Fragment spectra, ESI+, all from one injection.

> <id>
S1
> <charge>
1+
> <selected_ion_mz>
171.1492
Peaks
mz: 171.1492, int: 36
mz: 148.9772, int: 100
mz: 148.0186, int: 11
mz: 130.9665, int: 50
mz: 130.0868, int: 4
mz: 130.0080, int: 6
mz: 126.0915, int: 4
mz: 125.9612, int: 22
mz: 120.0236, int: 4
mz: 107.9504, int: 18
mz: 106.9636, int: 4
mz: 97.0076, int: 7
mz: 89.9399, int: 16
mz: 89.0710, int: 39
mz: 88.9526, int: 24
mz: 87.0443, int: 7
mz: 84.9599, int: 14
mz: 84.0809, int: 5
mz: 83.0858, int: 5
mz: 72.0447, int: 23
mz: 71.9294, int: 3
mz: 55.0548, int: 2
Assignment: Best ion formula, uncertain: C9H19N2O+. Much of the strong signal is not assigned to this ion. tR 100 s.

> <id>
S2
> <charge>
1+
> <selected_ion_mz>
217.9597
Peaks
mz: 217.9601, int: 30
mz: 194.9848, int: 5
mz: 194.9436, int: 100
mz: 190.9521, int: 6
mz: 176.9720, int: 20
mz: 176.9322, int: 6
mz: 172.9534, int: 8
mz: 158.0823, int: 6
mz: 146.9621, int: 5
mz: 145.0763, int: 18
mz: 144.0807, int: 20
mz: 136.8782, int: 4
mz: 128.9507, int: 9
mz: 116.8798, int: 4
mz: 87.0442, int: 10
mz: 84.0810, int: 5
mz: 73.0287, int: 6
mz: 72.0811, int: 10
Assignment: Reads as inorganic or metal-containing ion. Estimated probability 0.80. tR 101 s.

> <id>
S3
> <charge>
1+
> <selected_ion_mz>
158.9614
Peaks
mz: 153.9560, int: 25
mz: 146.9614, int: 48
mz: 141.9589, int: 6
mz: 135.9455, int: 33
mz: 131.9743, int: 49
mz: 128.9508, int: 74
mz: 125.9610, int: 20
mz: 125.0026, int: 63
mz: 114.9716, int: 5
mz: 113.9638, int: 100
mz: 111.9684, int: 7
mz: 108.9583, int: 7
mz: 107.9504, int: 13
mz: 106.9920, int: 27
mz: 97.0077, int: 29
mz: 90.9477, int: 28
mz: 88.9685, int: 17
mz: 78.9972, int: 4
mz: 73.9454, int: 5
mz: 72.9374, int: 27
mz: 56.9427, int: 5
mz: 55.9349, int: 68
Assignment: Reads as inorganic or metal-containing ion. Estimated probability 0.80. tR 101 s.

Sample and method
Organism: Mus musculus
Mass spectrometer: Q Exactive
Preparation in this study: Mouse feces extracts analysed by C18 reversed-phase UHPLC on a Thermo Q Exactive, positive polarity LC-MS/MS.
Run details: medium: normal chow diet; material: feces; genotype: ob/ob leptin-deficient
Dataset: SEED - Fpr1
Repository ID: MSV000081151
